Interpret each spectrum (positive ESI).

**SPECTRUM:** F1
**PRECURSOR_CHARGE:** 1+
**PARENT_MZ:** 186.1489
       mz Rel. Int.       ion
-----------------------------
 140.1434       100 C9H18N+ (CH2O2 lost)
 186.1490        51 C10H20NO2+ precursor
  72.0808        45 C4H10N+ (C6H10O2 lost)
  86.0965        22 C5H12N+ (C5H8O2 lost)
  84.0444        21 C4H6NO+ (C6H14O lost)
  84.0808        20 C5H10N+ (C5H10O2 lost)
  56.0498        15 C3H6N+ (C7H14O2 lost)
  57.0702        15 C4H9+ (C6H11NO2 lost)
 126.0550        15
 169.0609        13
  99.0554        12
  70.0652        12 C4H8N+ (C6H12O2 lost)
 144.0658        10
  55.0546        10 C4H7+ (C6H13NO2 lost)
  81.0447         9
 140.1069         8 C8H14NO+ (C2H6O lost)
  98.0601         8 C5H8NO+ (C5H12O lost)
  69.0699         8 C5H9+ (C5H11NO2 lost)
Assignment: C10H20NO2+; most likely C10H19NO2 as [M+H]+. No structure assigned. RT = 4.3 min.
Chance of each structure for C10H19NO2 [M+H]+: 3-methyl-2-(pent-4-enylamino)butanoic acid, C=CCCCNC(C(=O)O)C(C)C, p=6%; 2-(cyclopentylamino)-3-methylbutanoic acid, CC(C)C(NC1CCCC1)C(=O)O, p=5%; 3-methyl-2-(3-methylbut-2-enylamino)butanoic acid, CC(C)=CCNC(C(=O)O)C(C)C, p=4%; none of these, p=85%

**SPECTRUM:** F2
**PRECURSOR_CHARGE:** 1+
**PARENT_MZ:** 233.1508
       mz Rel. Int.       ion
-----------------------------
 233.1515       100 C11H17N6+ precursor
  86.0965        90 C5H12N+ (C6H5N5 lost)
  74.0601        36
 110.0713        35 C5H8N3+ (C6H9N3 lost)
  56.0498        34 C3H6N+ (C8H11N5 lost)
  72.0808        28 C4H10N+ (C7H7N5 lost)
 112.0869        27 C5H10N3+ (C6H7N3 lost)
 122.0710        27 C6H8N3+ (C5H9N3 lost)
 151.0977        25 C7H11N4+ (C4H6N2 lost)
  70.0652        23 C4H8N+ (C7H9N5 lost)
  95.0605        23 C5H7N2+ (C6H10N4 lost)
 124.0866        23 C6H10N3+ (C5H7N3 lost)
 136.0869        21 C7H10N3+ (C4H7N3 lost)
 149.0820        21 C7H9N4+ (C4H8N2 lost)
 190.1084        21 C9H12N5+ (C2H5N lost)
  97.0761        21 C5H9N2+ (C6H8N4 lost)
 150.1023        20 C8H12N3+ (C3H5N3 lost)
 175.0975        19 C9H11N4+ (C2H6N2 lost)
Assignment: Best ion formula, uncertain: C11H17N6+. This ion alone may not settle the call. RT = 4.3 min

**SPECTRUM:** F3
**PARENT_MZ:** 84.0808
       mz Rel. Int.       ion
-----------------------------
  84.0807       100 C5H10N+ precursor
  56.0498        36 C3H6N+ (C2H4 lost)
  57.0531        16
  67.0543         2 C5H7+ (NH3 lost)
  55.0546         2 C4H7+ (CH3N lost)
  69.0574         2
  82.0651         1
Assignment: C5H10N+; most likely C5H9N as [M+H]+. No structure assigned. RT = 4.4 min

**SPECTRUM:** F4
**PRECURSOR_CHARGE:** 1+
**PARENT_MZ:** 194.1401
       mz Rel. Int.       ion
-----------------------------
 135.0441       100
 194.1401        70 C9H16N5+ precursor
 120.0809        58
 136.0870        54 C7H10N3+ (C2H6N2 lost)
 153.1135        41 C7H13N4+ (C2H3N lost)
 112.0870        36 C5H10N3+ (C4H6N2 lost)
  58.0654        32 C3H8N+ (C6H8N4 lost)
 111.0916        30 C6H11N2+ (C3H5N3 lost)
 110.0714        30 C5H8N3+ (C4H8N2 lost)
 151.0977        29 C7H11N4+ (C2H5N lost)
  81.0448        24 C4H5N2+ (C5H11N3 lost)
  70.0652        24 C4H8N+ (C5H8N4 lost)
 114.0662        22
 177.1137        21
 107.0491        21
  56.0498        17 C3H6N+ (C6H10N4 lost)
 109.0761        16 C6H9N2+ (C3H7N3 lost)
  95.0605        15 C5H7N2+ (C4H9N3 lost)
Assignment: Best ion formula, uncertain: C9H16N5+. RT = 4.4 min

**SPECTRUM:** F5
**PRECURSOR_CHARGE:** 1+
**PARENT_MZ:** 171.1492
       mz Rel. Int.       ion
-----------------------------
 171.1491       100 C9H19N2O+ precursor
  72.0444        99 C3H6NO+ (C6H13N lost)
  84.0444        88 C4H6NO+ (C5H13N lost)
  89.0709        87 C3H9N2O+ (C6H10 lost)
 130.0499        63
  83.0855        25 C6H11+ (C3H8N2O lost)
  55.0546        22 C4H7+ (C5H12N2O lost)
  72.0808        13 C4H10N+ (C5H9NO lost)
  86.0964         8 C5H12N+ (C4H7NO lost)
  56.0498         5 C3H6N+ (C6H13NO lost)
  93.0577         5
  92.0494         4 C6H6N+ (C3H13NO lost)
  70.0652         4 C4H8N+ (C5H11NO lost)
  94.0604         4
 113.1072         4
 154.1342         3
 126.0911         3
  93.0522         3
Assignment: Best ion formula, uncertain: C9H19N2O+. RT = 4.4 min

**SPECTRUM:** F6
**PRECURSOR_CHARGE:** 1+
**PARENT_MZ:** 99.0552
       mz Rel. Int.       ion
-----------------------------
  99.0553       100 C4H7N2O+ precursor
  82.0651        26
  56.0498        23 C3H6N+ (HNCO lost)
  58.0290        16 C2H4NO+ (C2H3N lost)
  58.0654        10
  72.0444         7 C3H6NO+ (HCN lost)
  57.0451         6 C2H5N2+ (C2H2O lost)
  81.0448         6 C4H5N2+ (H2O lost)
  71.0604         5 C3H7N2+ (CO lost)
  82.0288         2 C4H4NO+ (NH3 lost)
  54.0342         2 C3H4N+ (CH3NO lost)
  72.0808         1
  70.0653         1
  55.0546         1
Assignment: The ion is C4H7N2O+. RT = 4.5 min

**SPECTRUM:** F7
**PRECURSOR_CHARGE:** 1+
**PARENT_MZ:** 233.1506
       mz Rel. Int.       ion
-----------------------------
 233.1522       100 C11H17N6+ precursor
  86.0963        68 C5H12N+ (C6H5N5 lost)
 110.0714        38 C5H8N3+ (C6H9N3 lost)
  56.0498        32 C3H6N+ (C8H11N5 lost)
 150.1027        30 C8H12N3+ (C3H5N3 lost)
 136.0872        27 C7H10N3+ (C4H7N3 lost)
 190.1084        26 C9H12N5+ (C2H5N lost)
  74.0602        24
 109.0761        24 C6H9N2+ (C5H8N4 lost)
 112.0868        24 C5H10N3+ (C6H7N3 lost)
 149.0822        24 C7H9N4+ (C4H8N2 lost)
 122.0714        24 C6H8N3+ (C5H9N3 lost)
 124.0871        23 C6H10N3+ (C5H7N3 lost)
  81.0447        22 C4H5N2+ (C7H12N4 lost)
  72.0810        20 C4H10N+ (C7H7N5 lost)
 151.0979        19 C7H11N4+ (C4H6N2 lost)
 148.0870        19 C8H10N3+ (C3H7N3 lost)
 216.1250        18 C11H14N5+ (NH3 lost)
Assignment: Best ion formula, uncertain: C11H17N6+. This ion alone may not settle the call. RT = 4.5 min

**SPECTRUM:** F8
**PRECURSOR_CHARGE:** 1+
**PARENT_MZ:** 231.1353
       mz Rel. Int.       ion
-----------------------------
 231.1362       100 C11H15N6+ precursor
  72.0809        87 C4H10N+ (C7H5N5 lost)
  86.0964        76 C5H12N+ (C6H3N5 lost)
 190.1092        40 C9H12N5+ (C2H3N lost)
 122.0715        34 C6H8N3+ (C5H7N3 lost)
 149.0821        34 C7H9N4+ (C4H6N2 lost)
 148.0863        29 C8H10N3+ (C3H5N3 lost)
  95.0606        28 C5H7N2+ (C6H8N4 lost)
 189.1136        26 C10H13N4+ (CH2N2 lost)
 110.0713        22 C5H8N3+ (C6H7N3 lost)
 191.1162        19 C9H13N5+•
  56.0498        19 C3H6N+ (C8H9N5 lost)
 124.0868        15 C6H10N3+ (C5H5N3 lost)
 188.0928        15 C9H10N5+ (C2H5N lost)
  81.0447        14 C4H5N2+ (C7H10N4 lost)
 107.0603        13 C6H7N2+ (C5H8N4 lost)
 112.0866        13 C5H10N3+ (C6H5N3 lost)
 173.0821        12 C9H9N4+ (C2H6N2 lost)
Assignment: Best ion formula, uncertain: C11H15N6+. A better scan would help confirm this. RT = 4.6 min

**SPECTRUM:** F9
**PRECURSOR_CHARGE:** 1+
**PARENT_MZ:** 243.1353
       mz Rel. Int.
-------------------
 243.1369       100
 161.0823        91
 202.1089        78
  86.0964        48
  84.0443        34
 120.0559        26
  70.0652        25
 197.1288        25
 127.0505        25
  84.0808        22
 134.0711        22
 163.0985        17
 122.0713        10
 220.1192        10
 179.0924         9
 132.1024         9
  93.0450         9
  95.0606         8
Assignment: Ranked ion formulas (unconfirmed): C12H15N6+, score 0.80. Assuming C12H15N6+: peaks explained: 202.1089 C10H12N5+, 163.0985 C8H11N4+, 161.0823 C8H9N4+, 134.0711 C7H8N3+, 122.0713 C6H8N3+, 120.0559 C6H6N3+, 95.0606 C5H7N2+, 93.0450 C5H5N2+, 84.0808 C5H10N+, 70.0652 C4H8N+. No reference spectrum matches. RT = 4.6 min

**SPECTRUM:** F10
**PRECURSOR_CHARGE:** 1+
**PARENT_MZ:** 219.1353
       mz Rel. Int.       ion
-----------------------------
 219.1358       100 C10H15N6+ precursor
  72.0808        54 C4H10N+ (C6H5N5 lost)
 136.0870        42 C7H10N3+ (C3H5N3 lost)
 113.0598        39
 110.0713        36 C5H8N3+ (C5H7N3 lost)
 178.1090        33 C8H12N5+ (C2H3N lost)
 137.0826        32 C6H9N4+ (C4H6N2 lost)
 177.1139        25
  95.0604        25 C5H7N2+ (C5H8N4 lost)
 161.0823        25 C8H9N4+ (C2H6N2 lost)
 176.0932        24 C8H10N5+ (C2H5N lost)
 202.1087        21 C10H12N5+ (NH3 lost)
 109.0762        19 C6H9N2+ (C4H6N4 lost)
 112.0869        18 C5H10N3+ (C5H5N3 lost)
  68.0497        16 C4H6N+ (C6H9N5 lost)
  86.0964        15 C5H12N+ (C5H3N5 lost)
  70.0652        14 C4H8N+ (C6H7N5 lost)
 151.0979        14 C7H11N4+ (C3H4N2 lost)
Assignment: Best ion formula, uncertain: C10H15N6+. RT = 4.7 min

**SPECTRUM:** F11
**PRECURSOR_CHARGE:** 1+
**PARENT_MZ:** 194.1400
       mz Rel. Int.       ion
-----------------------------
 135.0441       100
 194.1404        73 C9H16N5+ precursor
 136.0870        73 C7H10N3+ (C2H6N2 lost)
 120.0808        64
 153.1134        46 C7H13N4+ (C2H3N lost)
 112.0869        43 C5H10N3+ (C4H6N2 lost)
 110.0714        38 C5H8N3+ (C4H8N2 lost)
 151.0978        36 C7H11N4+ (C2H5N lost)
 111.0917        36 C6H11N2+ (C3H5N3 lost)
 114.0663        32
  58.0654        32 C3H8N+ (C6H8N4 lost)
  81.0448        28 C4H5N2+ (C5H11N3 lost)
  83.0603        27 C4H7N2+ (C5H9N3 lost)
  95.0604        26 C5H7N2+ (C4H9N3 lost)
  70.0653        25 C4H8N+ (C5H8N4 lost)
 107.0493        25
 177.1135        24
 166.1090        24 C7H12N5+ (C2H4 lost)
Assignment: Best ion formula, uncertain: C9H16N5+. RT = 4.7 min

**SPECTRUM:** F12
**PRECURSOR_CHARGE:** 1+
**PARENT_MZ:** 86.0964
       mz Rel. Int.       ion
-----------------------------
  86.0964       100 C5H12N+ precursor
  69.0700        18 C5H9+ (NH3 lost)
  58.0655        11 C3H8N+ (C2H4 lost)
  69.0337         6
  57.0577         4
  68.0496         3
  53.0025         2
  71.0730         2
  71.0604         2
  56.0498         2 C3H6N+ (C2H6 lost)
  55.0182         1
  70.0652         1 C4H8N+ (CH4 lost)
  67.0543         1
Assignment: C5H12N+; most likely C5H11N as [M+H]+. No structure assigned. RT = 4.7 min

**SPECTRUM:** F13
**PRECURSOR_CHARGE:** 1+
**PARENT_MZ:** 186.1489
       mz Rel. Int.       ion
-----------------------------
 140.1434       100 C9H18N+ (CH2O2 lost)
 186.1489        60 C10H20NO2+ precursor
  72.0809        46 C4H10N+ (C6H10O2 lost)
  84.0808        25 C5H10N+ (C5H10O2 lost)
  86.0964        19 C5H12N+ (C5H8O2 lost)
  84.0444        18 C4H6NO+ (C6H14O lost)
  56.0498        16 C3H6N+ (C7H14O2 lost)
  57.0702        14 C4H9+ (C6H11NO2 lost)
  70.0652        13 C4H8N+ (C6H12O2 lost)
 126.0551        11
  55.0545        11 C4H7+ (C6H13NO2 lost)
 169.0614        10
  81.0447         9
  99.0554         9
  69.0701         9 C5H9+ (C5H11NO2 lost)
  98.0601         9 C5H8NO+ (C5H12O lost)
 140.1069         8 C8H14NO+ (C2H6O lost)
  98.0967         7 C6H12N+ (C4H8O2 lost)
Assignment: C10H20NO2+; most likely C10H19NO2 as [M+H]+. No structure assigned. RT = 4.8 min.
Chance of each structure for C10H19NO2 [M+H]+: 3-methyl-2-(pent-4-enylamino)butanoic acid, C=CCCCNC(C(=O)O)C(C)C, p=6%; 2-(cyclopentylamino)-3-methylbutanoic acid, CC(C)C(NC1CCCC1)C(=O)O, p=5%; 3-methyl-2-(3-methylbut-2-enylamino)butanoic acid, CC(C)=CCNC(C(=O)O)C(C)C, p=4%; none of these, p=85%

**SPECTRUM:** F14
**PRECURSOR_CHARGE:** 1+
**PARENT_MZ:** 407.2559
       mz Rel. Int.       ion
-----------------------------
 169.0260       100 C4H10O5P+
 112.9998        83 CH6O4P+
 184.0733        11
  95.0856         7  C7H11+
  57.0702         7   C4H9+
  71.0855         6  C5H11+
  86.0965         4
  85.1011         4  C6H13+
  67.0544         4   C5H7+
  81.0698         4   C6H9+
  57.0338         3
 125.0001         2
 264.2686         2
Assignment: C20H40O6P+; most likely C20H39O6P as [M+H]+. No structure assigned. RT = 4.8 min.
Chance of each structure: CCCCCCCCCCCCCCCC(=O)OCC1COP(=O)(OC)O1 as [M+H]+ (in silico), p=16%; CCCCCCCCCCCCCCCC(=O)OCC(O)COP(=O)(O)OC as [M+H-H2O]+, p=9%; none of these, p=75%

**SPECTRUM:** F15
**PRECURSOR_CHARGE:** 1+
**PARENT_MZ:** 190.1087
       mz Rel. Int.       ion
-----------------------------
 190.1090       100 C9H12N5+ precursor
 149.0821        67 C7H9N4+ (C2H3N lost)
 150.0899        34 C7H10N4+•
 122.0712        32 C6H8N3+ (C3H4N2 lost)
 110.0713        26 C5H8N3+ (C4H4N2 lost)
 148.0870        24 C8H10N3+ (CH2N2 lost)
 105.0700        23
  67.0292        23 C3H3N2+ (C6H9N3 lost)
 163.0976        22 C8H11N4+ (HCN lost)
 173.0821        20 C9H9N4+ (NH3 lost)
  80.0495        20 C5H6N+ (C4H6N4 lost)
 108.0557        18 C5H6N3+ (C4H6N2 lost)
  81.0447        17 C4H5N2+ (C5H7N3 lost)
 107.0604        17 C6H7N2+ (C3H5N3 lost)
 147.0668        15 C7H7N4+ (C2H5N lost)
 111.0789        12
  95.0604        12 C5H7N2+ (C4H5N3 lost)
  68.0496        11 C4H6N+ (C5H6N4 lost)
Assignment: The ion is C9H12N5+. A better scan would help confirm this. RT = 4.8 min

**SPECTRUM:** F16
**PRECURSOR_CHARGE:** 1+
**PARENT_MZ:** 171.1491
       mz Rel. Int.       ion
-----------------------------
  84.0444       100 C4H6NO+ (C5H13N lost)
 171.1490        90 C9H19N2O+ precursor
  72.0444        89 C3H6NO+ (C6H13N lost)
  89.0709        80 C3H9N2O+ (C6H10 lost)
 130.0499        69
  83.0855        21 C6H11+ (C3H8N2O lost)
  55.0546        17 C4H7+ (C5H12N2O lost)
  72.0808        13 C4H10N+ (C5H9NO lost)
  86.0964        10 C5H12N+ (C4H7NO lost)
  56.0498         7 C3H6N+ (C6H13NO lost)
  70.0652         6 C4H8N+ (C5H11NO lost)
 154.1339         5
 113.1072         5 C6H13N2+ (C3H6O lost)
  84.0805         4 C5H10N+ (C4H9NO lost)
  94.0604         4
  93.0579         4
  92.0496         4
 126.0915         3
Assignment: Best ion formula, uncertain: C9H19N2O+. RT = 4.8 min

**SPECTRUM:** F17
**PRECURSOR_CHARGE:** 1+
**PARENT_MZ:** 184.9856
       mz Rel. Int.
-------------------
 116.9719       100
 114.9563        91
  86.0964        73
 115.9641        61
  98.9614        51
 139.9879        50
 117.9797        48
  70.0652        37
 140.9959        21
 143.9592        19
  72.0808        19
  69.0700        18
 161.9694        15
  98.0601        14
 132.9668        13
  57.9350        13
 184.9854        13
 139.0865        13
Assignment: Likely inorganic or metal-containing ion. RT = 4.9 min

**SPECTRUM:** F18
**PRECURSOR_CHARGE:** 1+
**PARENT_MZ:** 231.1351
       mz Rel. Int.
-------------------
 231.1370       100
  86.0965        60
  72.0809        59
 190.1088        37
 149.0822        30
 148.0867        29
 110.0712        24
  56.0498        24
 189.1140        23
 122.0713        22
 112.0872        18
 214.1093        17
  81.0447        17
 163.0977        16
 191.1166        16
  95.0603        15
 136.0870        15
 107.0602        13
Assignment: Mass differences fit NH3 to 214.1093. Ranked ion formulas (unconfirmed): C11H15N6+, score 0.79. Assuming C11H15N6+: peaks explained: 214.1093 C11H12N5+, 190.1088 C9H12N5+, 189.1140 C10H13N4+, 163.0977 C8H11N4+, 149.0822 C7H9N4+, 148.0867 C8H10N3+, 136.0870 C7H10N3+, 122.0713 C6H8N3+, 112.0872 C5H10N3+, 110.0712 C5H8N3+, 107.0602 C6H7N2+, 95.0603 C5H7N2+, 86.0965 C5H12N+, 81.0447 C4H5N2+, 72.0809 C4H10N+, 56.0498 C3H6N+. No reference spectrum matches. RT = 4.9 min

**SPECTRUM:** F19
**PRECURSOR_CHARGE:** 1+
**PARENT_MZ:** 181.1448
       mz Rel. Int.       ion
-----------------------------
  99.0553       100
 181.1451        95 C9H17N4+ precursor
  97.0761        64 C5H9N2+ (C4H8N2 lost)
  70.0652        64 C4H8N+ (C5H9N3 lost)
 139.0979        61 C6H11N4+ (C3H6 lost)
 116.9720        61
 122.0713        60 C6H8N3+ (C3H9N lost)
 123.0916        60 C7H11N2+ (C2H6N2 lost)
 139.9881        55
 164.1182        53 C9H14N3+ (NH3 lost)
 138.1026        52 C7H12N3+ (C2H5N lost)
  98.0714        44 C4H8N3+ (C5H9N lost)
  56.0498        42 C3H6N+ (C6H11N3 lost)
 111.0918        40 C6H11N2+ (C3H6N2 lost)
 110.0713        39 C5H8N3+ (C4H9N lost)
  68.0496        36 C4H6N+ (C5H11N3 lost)
  95.0604        35 C5H7N2+ (C4H10N2 lost)
 112.0870        34 C5H10N3+ (C4H7N lost)
Assignment: Best ion formula, uncertain: C9H17N4+. RT = 5.0 min

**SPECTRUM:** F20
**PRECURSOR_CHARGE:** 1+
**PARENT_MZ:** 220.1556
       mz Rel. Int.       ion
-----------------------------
 220.1548       100 C11H18N5+ precursor
 179.0930        70
 137.0822        66 C6H9N4+ (C5H9N lost)
 178.1094        54 C8H12N5+ (C3H6 lost)
 110.0714        53 C5H8N3+ (C6H10N2 lost)
 174.1279        47
  95.0604        42 C5H7N2+ (C6H11N3 lost)
  56.0498        41 C3H6N+ (C8H12N4 lost)
 161.0824        38 C8H9N4+ (C3H9N lost)
 112.0874        36 C5H10N3+ (C6H8N2 lost)
  97.0762        36 C5H9N2+ (C6H9N3 lost)
  70.0652        35 C4H8N+ (C7H10N4 lost)
 120.0811        35 C8H10N+ (C3H8N4 lost)
 136.0869        33 C7H10N3+ (C4H8N2 lost)
 177.1131        31
 109.0764        30 C6H9N2+ (C5H9N3 lost)
  68.0496        30 C4H6N+ (C7H12N4 lost)
 138.1027        29 C7H12N3+ (C4H6N2 lost)
Assignment: The ion is C11H18N5+. This ion alone may not settle the call. RT = 5.0 min

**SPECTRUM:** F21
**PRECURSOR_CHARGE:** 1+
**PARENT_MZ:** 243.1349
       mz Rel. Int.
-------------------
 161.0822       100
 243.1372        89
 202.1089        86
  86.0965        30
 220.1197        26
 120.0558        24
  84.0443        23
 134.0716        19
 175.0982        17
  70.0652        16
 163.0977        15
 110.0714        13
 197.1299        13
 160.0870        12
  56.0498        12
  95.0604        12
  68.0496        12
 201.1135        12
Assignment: Mass differences fit CH2O2 to 197.1299. Low-mass fragments fit 163.0977 C8H11N4+, 161.0822 C8H9N4+, 160.0870 C9H10N3+, 134.0716 C7H8N3+, 120.0558 C6H6N3+, 110.0714 C5H8N3+, 95.0604 C5H7N2+, 86.0965 C5H12N+, 84.0443 C4H6NO+, 70.0652 C4H8N+, 68.0496 C4H6N+, 56.0498 C3H6N+. Ranked ion formulas (unconfirmed): C12H15N6+, score 0.47. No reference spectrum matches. RT = 5.0 min

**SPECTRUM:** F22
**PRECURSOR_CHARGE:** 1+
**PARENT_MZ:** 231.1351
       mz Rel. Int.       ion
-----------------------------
 231.1363       100 C11H15N6+ precursor
  72.0809        43 C4H10N+ (C7H5N5 lost)
  86.0964        33 C5H12N+ (C6H3N5 lost)
 148.0866        29 C8H10N3+ (C3H5N3 lost)
 190.1084        29 C9H12N5+ (C2H3N lost)
 149.0826        25 C7H9N4+ (C4H6N2 lost)
 110.0712        23 C5H8N3+ (C6H7N3 lost)
 163.0977        19 C8H11N4+ (C3H4N2 lost)
 189.1134        18 C10H13N4+ (CH2N2 lost)
 122.0713        18 C6H8N3+ (C5H7N3 lost)
 191.1167        17 C9H13N5+•
  95.0606        17 C5H7N2+ (C6H8N4 lost)
 151.0975        16 C7H11N4+ (C4H4N2 lost)
 109.0761        14 C6H9N2+ (C5H6N4 lost)
 173.0826        13 C9H9N4+ (C2H6N2 lost)
 107.0606        13 C6H7N2+ (C5H8N4 lost)
  81.0449        13 C4H5N2+ (C7H10N4 lost)
 134.0716        12 C7H8N3+ (C4H7N3 lost)
Assignment: Best ion formula, uncertain: C11H15N6+. A better scan would help confirm this. RT = 5.1 min

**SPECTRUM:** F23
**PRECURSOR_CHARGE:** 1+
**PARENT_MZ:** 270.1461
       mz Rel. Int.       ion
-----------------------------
 270.1464       100 C13H16N7+ precursor
 229.1192        31 C11H13N6+ (C2H3N lost)
 187.0979        18 C10H11N4+ (C3H5N3 lost)
  70.0652        17  C4H8N+
 161.0824        17 C8H9N4+ (C5H7N3 lost)
  86.0963        11 C5H12N+ (C8H4N6 lost)
 134.0712        11 C7H8N3+ (C6H8N4 lost)
 190.1081        10 C9H12N5+ (C4H4N2 lost)
  95.0604        10 C5H7N2+ (C8H9N5 lost)
 149.0823        10 C7H9N4+ (C6H7N3 lost)
 122.0710         9 C6H8N3+ (C7H8N4 lost)
 136.0869         9 C7H10N3+ (C6H6N4 lost)
 188.0933         9 C9H10N5+ (C4H6N2 lost)
 148.0867         9 C8H10N3+ (C5H6N4 lost)
  81.0447         9 C4H5N2+ (C9H11N5 lost)
 110.0712         9 C5H8N3+ (C8H8N4 lost)
 160.0869         8 C9H10N3+ (C4H6N4 lost)
 230.1280         8 C11H14N6+•
Assignment: Best ion formula, uncertain: C13H16N7+. This ion alone may not settle the call. RT = 5.1 min

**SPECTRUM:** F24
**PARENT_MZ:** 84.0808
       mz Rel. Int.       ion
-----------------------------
  84.0808       100 C5H10N+ precursor
  56.0498        36 C3H6N+ (C2H4 lost)
  57.0531        16
  67.0544         2 C5H7+ (NH3 lost)
  55.0546         2 C4H7+ (CH3N lost)
  69.0573         2
  67.0291         1
  82.0652         1
Assignment: C5H10N+; most likely C5H9N as [M+H]+. No structure assigned. RT = 5.1 min

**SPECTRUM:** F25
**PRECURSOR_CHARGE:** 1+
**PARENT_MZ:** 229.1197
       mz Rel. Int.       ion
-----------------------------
 229.1204       100 C11H13N6+ precursor
  70.0653        52 C4H8N+ (C7H5N5 lost)
 188.0929        46 C9H10N5+ (C2H3N lost)
 147.0668        26 C7H7N4+ (C4H6N2 lost)
 187.0983        25 C10H11N4+ (CH2N2 lost)
 161.0824        22 C8H9N4+ (C3H4N2 lost)
 110.0712        18 C5H8N3+ (C6H5N3 lost)
 202.1093        16 C10H12N5+ (HCN lost)
 149.0829        16 C7H9N4+ (C4H4N2 lost)
 189.1006        16 C9H11N5+•
 146.0720        16 C8H8N3+ (C3H5N3 lost)
 120.0558        15 C6H6N3+ (C5H7N3 lost)
 134.0713        15 C7H8N3+ (C4H5N3 lost)
  81.0449        15 C4H5N2+ (C7H8N4 lost)
 106.0403        13 C5H4N3+ (C6H9N3 lost)
 122.0712        13 C6H8N3+ (C5H5N3 lost)
  72.0808        12
 183.1136        11
Assignment: Best ion formula, uncertain: C11H13N6+. RT = 5.1 min

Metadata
Source: Mus musculus
MS platform: Q Exactive
Study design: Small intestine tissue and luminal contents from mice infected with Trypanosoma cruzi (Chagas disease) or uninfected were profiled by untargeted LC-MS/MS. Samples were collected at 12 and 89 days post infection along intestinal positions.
Time: 89 days post infection
Material: small intestine contents
Method: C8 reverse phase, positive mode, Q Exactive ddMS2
Treatment: uninfected control
Project: Mice GIMap Small-Intestine Positive
